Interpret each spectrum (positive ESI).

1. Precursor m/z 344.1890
intense (> 25 %): 89.0597 / 132.0113 [C4H6NO2S+] / 133.0858 / 284.1674 [C15H26NO2S+] / 298.1827 [C16H28NO2S+] / 344.1887 [C17H30NO4S+ (precursor)]
moderate (5–25 %): 69.0701 [C5H9+] / 79.0543 [C6H7+] / 81.0700 [C6H9+] / 85.0284 [C4H5O2+] / 86.0965 [C5H12N+] / 93.0698 [C7H9+] / 95.0854 [C7H11+] / 107.0856 [C8H11+] / 116.0705 [C5H10NO2+] / 121.1011 [C9H13+] / 163.1479 [C12H19+] / 166.0861 [C9H12NO2+] / 177.1122 / 238.1619 [C14H24NS+] / 280.1731 [C16H26NOS+] / 327.2007
Assignment: Tentative composition C17H30NO4S+. Likely class: Carboxylic acids and derivatives. A better scan would help confirm this. Confidence 0.89. Retention 4.7 min.

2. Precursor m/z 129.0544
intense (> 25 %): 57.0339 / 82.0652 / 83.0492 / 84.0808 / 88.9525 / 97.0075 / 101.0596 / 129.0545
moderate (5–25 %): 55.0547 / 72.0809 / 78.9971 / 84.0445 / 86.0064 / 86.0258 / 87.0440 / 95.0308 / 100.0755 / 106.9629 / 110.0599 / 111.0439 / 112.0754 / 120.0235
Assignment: Precursor loses H2O to 111.0439, CO to 101.0596, CH2O2 to 83.0492, C2H2O3 to 55.0547. Low-mass fragments fit 111.0439 C6H7O2+, 101.0596 C5H9O2+, 87.0440 C4H7O2+, 84.0445 C4H6NO+, 83.0492 C5H7O+, 57.0339 C3H5O+, 55.0547 C4H7+. Retention 4.7 min.

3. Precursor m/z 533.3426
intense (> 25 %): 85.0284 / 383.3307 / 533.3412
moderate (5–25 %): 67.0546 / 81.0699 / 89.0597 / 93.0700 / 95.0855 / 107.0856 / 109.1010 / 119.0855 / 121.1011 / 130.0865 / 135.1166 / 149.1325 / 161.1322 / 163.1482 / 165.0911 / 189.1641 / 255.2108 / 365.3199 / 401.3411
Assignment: Low-mass fragments fit 165.0911 C10H13O2+, 163.1482 C12H19+, 161.1322 C12H17+, 149.1325 C11H17+, 135.1166 C10H15+, 130.0865 C6H12NO2+, 121.1011 C9H13+, 119.0855 C9H11+, 109.1010 C8H13+, 107.0856 C8H11+, 95.0855 C7H11+, 93.0700 C7H9+, 89.0597 C4H9O2+, 85.0284 C4H5O2+, 81.0699 C6H9+, 67.0546 C5H7+. Retention 4.7 min.

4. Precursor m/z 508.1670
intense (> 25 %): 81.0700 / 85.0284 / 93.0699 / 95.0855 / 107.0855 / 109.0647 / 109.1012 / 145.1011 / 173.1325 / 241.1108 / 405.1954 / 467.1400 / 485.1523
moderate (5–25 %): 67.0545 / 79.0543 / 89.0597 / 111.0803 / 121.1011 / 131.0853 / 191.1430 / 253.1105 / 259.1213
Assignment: Low-mass fragments fit 173.1325 C13H17+, 145.1011 C11H13+, 131.0853 C10H11+, 121.1011 C9H13+, 111.0803 C7H11O+, 109.1012 C8H13+, 109.0647 C7H9O+, 107.0855 C8H11+, 95.0855 C7H11+, 93.0699 C7H9+, 89.0597 C4H9O2+, 85.0284 C4H5O2+, 81.0700 C6H9+, 79.0543 C6H7+, 67.0545 C5H7+. Retention 4.7 min.

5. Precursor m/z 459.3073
intense (> 25 %): 165.0910 [C10H13O2+] / 459.3075 [C26H44NaO5+ (precursor)]
moderate (5–25 %): 81.0699 [C6H9+] / 85.0284 [C4H5O2+] / 89.0597 / 93.0699 [C7H9+] / 95.0855 [C7H11+] / 109.1011 [C8H13+] / 133.0857 / 151.0752 [C9H11O2+] / 159.1166 [C12H15+] / 162.1125 / 205.1223 [C13H17O2+] / 285.1369 / 333.1033 / 423.2997 / 441.3110
faint (≤ 5 %): 107.0852 [C8H11+] / 119.0855 [C9H11+] / 133.1009 / 191.1064 [C12H15O2+] / 303.1474
Assignment: Ion C26H44NaO5+, likely [M+Na]+ of C26H44O5; structure open. Likely class: Steroids and steroid derivatives. Another ion of the same compound would help confirm this. Confidence 0.87. Retention 4.8 min.

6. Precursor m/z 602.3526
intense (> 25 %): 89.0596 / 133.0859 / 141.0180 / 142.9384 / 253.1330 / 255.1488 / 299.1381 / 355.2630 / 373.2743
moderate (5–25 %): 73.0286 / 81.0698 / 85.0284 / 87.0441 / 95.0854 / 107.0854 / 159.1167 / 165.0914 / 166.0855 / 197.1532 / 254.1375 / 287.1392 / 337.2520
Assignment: Ion C30H52NO11+, likely [M+NH4]+ of C30H48O11; structure open. Retention 4.8 min.

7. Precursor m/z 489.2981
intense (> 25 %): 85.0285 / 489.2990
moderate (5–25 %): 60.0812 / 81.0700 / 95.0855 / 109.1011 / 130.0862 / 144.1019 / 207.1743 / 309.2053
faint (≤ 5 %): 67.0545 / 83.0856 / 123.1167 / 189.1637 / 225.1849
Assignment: Low-mass fragments fit 144.1019 C7H14NO2+, 130.0862 C6H12NO2+, 109.1011 C8H13+, 95.0855 C7H11+, 85.0285 C4H5O2+, 81.0700 C6H9+, 60.0812 C3H10N+. Tentative formulas, best first: C24H45N2O6S+ 0.27. Retention 4.8 min.

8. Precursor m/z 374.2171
intense (> 25 %): 135.1167 [C10H15+] / 147.1168 [C11H15+] / 159.1168 [C12H15+] / 161.1325 [C12H17+] / 177.1273 [C12H17O+] / 237.1482 [C14H21O3+] / 355.2631 / 356.2666
moderate (5–25 %): 81.0700 [C6H9+] / 93.0699 [C7H9+] / 95.0855 [C7H11+] / 105.0698 [C8H9+] / 107.0855 [C8H11+] / 109.1011 [C8H13+] / 119.0854 [C9H11+] / 121.1011 [C9H13+] / 131.0855 [C10H11+] / 133.1010 / 145.1011 [C11H13+] / 173.1323 [C13H17+] / 199.1479 [C15H19+] / 337.2520
Assignment: Tentative composition C18H32NO7+. Another ion of the same compound would help confirm this. Confidence 0.71. Retention 4.8 min.

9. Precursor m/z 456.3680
intense (> 25 %): 129.0909 [C7H13O2+] / 385.3102 [C26H41O2+] / 403.3209 [C26H43O3+]
moderate (5–25 %): 81.0700 [C6H9+] / 95.0855 [C7H11+] / 107.0855 [C8H11+] / 109.1011 [C8H13+] / 111.0803 [C7H11O+] / 135.1167 [C10H15+] / 145.1012 [C11H13+] / 147.1168 [C11H15+] / 159.1170 [C12H15+] / 161.1326 [C12H17+] / 213.1638 [C16H21+] / 215.1795 [C16H23+] / 227.1795 [C17H23+] / 241.1948 [C18H25+] / 253.1948 / 323.2727 [C24H35+] / 349.2892 / 367.2997 [C26H39O+] / 386.3135
Assignment: [M+NH4]+ of C26H46O5; a weak lead is CC(O)C(O)CCC(C)C1CCC2C3C(O)CC4CC(O)CCC4(C)C3CC(O)C12C or something close to it. Likely class: Steroids and steroid derivatives. Confidence 0.52. Retention 4.8 min.
Structure candidates for C26H46O5 [M+NH4]+, most likely first: CC(O)C(O)CCC(C)C1CCC2C3C(O)CC4CC(O)CCC4(C)C3CC(O)C12C 0.22; CC(CCC(O)CCO)C1CCC2C3C(O)CC4CC(O)CCC4(C)C3CC(O)C12C 0.13; something else 0.65

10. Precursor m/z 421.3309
intense (> 25 %): 95.0855 [C7H11+] / 129.0910 [C7H13O2+] / 145.1011 [C11H13+] / 166.0861 / 295.1435 / 296.1471 / 349.2891 [C26H37+] / 367.2998 [C26H39O+] / 385.3105 [C26H41O2+]
moderate (5–25 %): 81.0700 [C6H9+] / 93.0699 [C7H9+] / 107.0855 [C8H11+] / 109.1012 [C8H13+] / 121.1011 [C9H13+] / 133.1012 / 135.1168 [C10H15+] / 147.1168 [C11H15+] / 159.1169 [C12H15+] / 161.1326 [C12H17+] / 213.1637 [C16H21+] / 227.1793 [C17H23+] / 253.1946
Assignment: Ion formula C26H45O4+; adduct and structure open. Likely class: Steroids and steroid derivatives. A better scan would help confirm this. Confidence 0.98. Retention 4.8 min.

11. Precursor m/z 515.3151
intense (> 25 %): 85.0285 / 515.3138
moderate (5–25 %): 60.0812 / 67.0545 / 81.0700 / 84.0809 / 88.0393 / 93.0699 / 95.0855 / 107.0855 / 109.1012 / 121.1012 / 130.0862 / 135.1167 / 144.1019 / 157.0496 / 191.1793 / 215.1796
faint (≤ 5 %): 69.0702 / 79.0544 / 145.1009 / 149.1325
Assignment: Low-mass fragments fit 157.0496 C7H9O4+, 144.1019 C7H14NO2+, 135.1167 C10H15+, 130.0862 C6H12NO2+, 121.1012 C9H13+, 109.1012 C8H13+, 107.0855 C8H11+, 95.0855 C7H11+, 93.0699 C7H9+, 88.0393 C3H6NO2+, 85.0285 C4H5O2+, 84.0809 C5H10N+, 81.0700 C6H9+, 67.0545 C5H7+, 60.0812 C3H10N+. Tentative formulas, best first: C26H47N2O6S+ 0.26. Retention 4.8 min.

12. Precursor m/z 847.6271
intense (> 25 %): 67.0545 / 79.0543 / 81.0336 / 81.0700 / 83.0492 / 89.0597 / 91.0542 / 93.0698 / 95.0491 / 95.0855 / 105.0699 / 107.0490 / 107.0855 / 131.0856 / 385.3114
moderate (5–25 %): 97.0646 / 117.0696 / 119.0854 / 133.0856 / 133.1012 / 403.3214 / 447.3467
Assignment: Low-mass fragments fit 131.0856 C10H11+, 119.0854 C9H11+, 117.0696 C9H9+, 107.0855 C8H11+, 107.0490 C7H7O+, 105.0699 C8H9+, 97.0646 C6H9O+, 95.0855 C7H11+, 95.0491 C6H7O+, 93.0698 C7H9+, 91.0542 C7H7+, 89.0597 C4H9O2+, 83.0492 C5H7O+, 81.0700 C6H9+, 81.0336 C5H5O+, 79.0543 C6H7+, 67.0545 C5H7+. Retention 4.8 min.

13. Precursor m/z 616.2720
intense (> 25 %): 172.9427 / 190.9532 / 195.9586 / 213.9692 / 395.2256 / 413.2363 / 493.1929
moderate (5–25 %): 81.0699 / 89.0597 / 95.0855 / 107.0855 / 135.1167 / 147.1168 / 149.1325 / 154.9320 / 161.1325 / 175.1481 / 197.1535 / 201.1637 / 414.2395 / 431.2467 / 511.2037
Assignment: Low-mass fragments fit 161.1325 C12H17+, 149.1325 C11H17+, 147.1168 C11H15+, 135.1167 C10H15+, 107.0855 C8H11+, 95.0855 C7H11+, 89.0597 C4H9O2+, 81.0699 C6H9+. Retention 4.8 min.

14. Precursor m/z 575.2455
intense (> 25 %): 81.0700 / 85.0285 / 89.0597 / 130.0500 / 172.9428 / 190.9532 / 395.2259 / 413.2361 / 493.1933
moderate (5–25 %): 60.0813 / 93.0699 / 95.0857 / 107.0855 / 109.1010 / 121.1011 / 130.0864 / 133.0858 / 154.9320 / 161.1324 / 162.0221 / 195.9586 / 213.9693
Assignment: Low-mass fragments fit 161.1324 C12H17+, 130.0864 C6H12NO2+, 130.0500 C5H8NO3+, 121.1011 C9H13+, 109.1010 C8H13+, 107.0855 C8H11+, 95.0857 C7H11+, 93.0699 C7H9+, 89.0597 C4H9O2+, 85.0285 C4H5O2+, 81.0700 C6H9+, 60.0813 C3H10N+. Retention 4.9 min.

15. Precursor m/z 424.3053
intense (> 25 %): 353.2475 [C24H33O2+] / 371.2581 [C24H35O3+]
moderate (5–25 %): 335.2365 [C24H31O+] / 372.2612
faint (≤ 5 %): 229.1586 / 354.2508 / 424.3057 [C24H42NO5+ (precursor)]
Assignment: Likely 3-Dehydrocholic acid, CC(CCC(=O)O)C1CCC2C3C(O)CC4CC(=O)CCC4(C)C3CC(O)C12C or a close isomer (C24H38O5, [M+NH4]+). Likely class: Steroids and steroid derivatives. Confidence 0.88. Retention 4.9 min.
Structure candidates for C24H38O5 [M+NH4]+, most likely first: 3-Dehydrocholic acid, CC(CCC(=O)O)C1CCC2C3C(O)CC4CC(=O)CCC4(C)C3CC(O)C12C 0.31; something else 0.69

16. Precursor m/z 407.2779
intense (> 25 %): 85.0284 [C4H5O2+] / 353.2474 [C24H33O2+] / 371.2581 [C24H35O3+]
moderate (5–25 %): 60.0811 / 75.0264 / 81.0700 [C6H9+] / 93.0699 [C7H9+] / 95.0852 [C7H11+] / 105.0699 [C8H9+] / 107.0857 [C8H11+] / 119.0854 [C9H11+] / 121.1012 [C9H13+] / 131.0855 [C10H11+] / 143.0886 / 145.1010 [C11H13+] / 159.1169 [C12H15+] / 211.1477 [C16H19+] / 229.1584 [C16H21O+] / 241.1799 [C14H25O3+] / 335.2354 / 355.2633 / 372.2607
Assignment: Tentative composition C24H39O5+. Likely class: Steroids and steroid derivatives. Confidence 0.68. Retention 4.9 min.
Structure candidates for C24H38O5 [M+H]+, most likely first: 3beta,7alpha,12alpha-Trihydroxychol-5-en-24-oic Acid, CC(CCC(=O)O)C1CCC2C3C(O)C=C4CC(O)CCC4(C)C3CC(O)C12C 0.29; something else 0.71

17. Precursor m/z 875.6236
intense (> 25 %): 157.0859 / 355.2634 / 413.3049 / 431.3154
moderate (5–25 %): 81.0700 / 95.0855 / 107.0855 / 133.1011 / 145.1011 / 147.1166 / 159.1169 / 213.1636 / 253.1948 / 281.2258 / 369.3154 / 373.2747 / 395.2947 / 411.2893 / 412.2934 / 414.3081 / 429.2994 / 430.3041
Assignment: Low-mass fragments fit 159.1169 C12H15+, 157.0859 C8H13O3+, 147.1166 C11H15+, 145.1011 C11H13+, 107.0855 C8H11+, 95.0855 C7H11+, 81.0700 C6H9+. Retention 4.9 min.

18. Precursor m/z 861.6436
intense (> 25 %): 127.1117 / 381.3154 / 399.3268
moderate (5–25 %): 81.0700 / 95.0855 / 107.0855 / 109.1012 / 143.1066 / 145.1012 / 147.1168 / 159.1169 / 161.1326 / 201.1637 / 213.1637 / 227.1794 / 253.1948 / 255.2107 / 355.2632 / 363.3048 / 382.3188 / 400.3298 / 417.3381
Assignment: Low-mass fragments fit 161.1326 C12H17+, 159.1169 C12H15+, 147.1168 C11H15+, 145.1012 C11H13+, 143.1066 C8H15O2+, 127.1117 C8H15O+, 109.1012 C8H13+, 107.0855 C8H11+, 95.0855 C7H11+, 81.0700 C6H9+. Retention 4.9 min.

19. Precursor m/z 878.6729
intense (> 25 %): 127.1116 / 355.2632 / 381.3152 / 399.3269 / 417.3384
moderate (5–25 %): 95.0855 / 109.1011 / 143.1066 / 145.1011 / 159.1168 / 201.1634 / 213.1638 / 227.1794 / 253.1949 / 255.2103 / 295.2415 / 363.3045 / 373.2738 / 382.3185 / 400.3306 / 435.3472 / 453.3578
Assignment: Low-mass fragments fit 159.1168 C12H15+, 145.1011 C11H13+, 143.1066 C8H15O2+, 127.1116 C8H15O+, 109.1011 C8H13+, 95.0855 C7H11+. Retention 4.9 min.

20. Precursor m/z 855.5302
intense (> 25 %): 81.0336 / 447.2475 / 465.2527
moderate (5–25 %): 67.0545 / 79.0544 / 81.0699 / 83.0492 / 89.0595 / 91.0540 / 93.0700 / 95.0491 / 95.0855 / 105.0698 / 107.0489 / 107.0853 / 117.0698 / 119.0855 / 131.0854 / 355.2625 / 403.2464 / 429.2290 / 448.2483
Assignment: Low-mass fragments fit 131.0854 C10H11+, 119.0855 C9H11+, 117.0698 C9H9+, 107.0853 C8H11+, 107.0489 C7H7O+, 105.0698 C8H9+, 95.0855 C7H11+, 95.0491 C6H7O+, 93.0700 C7H9+, 91.0540 C7H7+, 89.0595 C4H9O2+, 83.0492 C5H7O+, 81.0699 C6H9+, 81.0336 C5H5O+, 79.0544 C6H7+, 67.0545 C5H7+. Retention 4.9 min.

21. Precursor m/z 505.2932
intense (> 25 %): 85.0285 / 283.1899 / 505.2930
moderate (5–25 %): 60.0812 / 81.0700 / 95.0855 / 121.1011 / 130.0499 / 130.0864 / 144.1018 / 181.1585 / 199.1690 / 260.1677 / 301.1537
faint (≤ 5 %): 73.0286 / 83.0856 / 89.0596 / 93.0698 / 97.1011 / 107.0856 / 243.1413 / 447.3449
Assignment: Low-mass fragments fit 144.1018 C7H14NO2+, 130.0864 C6H12NO2+, 130.0499 C5H8NO3+, 121.1011 C9H13+, 95.0855 C7H11+, 85.0285 C4H5O2+, 81.0700 C6H9+, 60.0812 C3H10N+. Tentative formulas, best first: C24H45N2O7S+ 0.33. Retention 4.9 min.

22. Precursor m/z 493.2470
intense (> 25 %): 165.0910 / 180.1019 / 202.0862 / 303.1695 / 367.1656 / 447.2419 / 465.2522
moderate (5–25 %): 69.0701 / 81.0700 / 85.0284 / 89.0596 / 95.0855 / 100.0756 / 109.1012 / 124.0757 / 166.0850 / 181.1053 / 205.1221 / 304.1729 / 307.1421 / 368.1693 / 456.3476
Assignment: Precursor loses CO to 465.2522, CH2O2 to 447.2419. Low-mass fragments fit 165.0910 C10H13O2+, 124.0757 C7H10NO+, 109.1012 C8H13+, 100.0756 C5H10NO+, 95.0855 C7H11+, 89.0596 C4H9O2+, 85.0284 C4H5O2+, 81.0700 C6H9+, 69.0701 C5H9+. Tentative formulas, best first: C24H37N4O5S+ 0.46. Retention 4.9 min.

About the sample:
Sample origin: Homo sapiens
Mass spectrometer: Q Exactive
Study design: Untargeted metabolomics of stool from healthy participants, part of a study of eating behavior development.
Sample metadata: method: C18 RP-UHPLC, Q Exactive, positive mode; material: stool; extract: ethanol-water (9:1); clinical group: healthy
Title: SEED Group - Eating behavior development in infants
Tags: Metabolomics
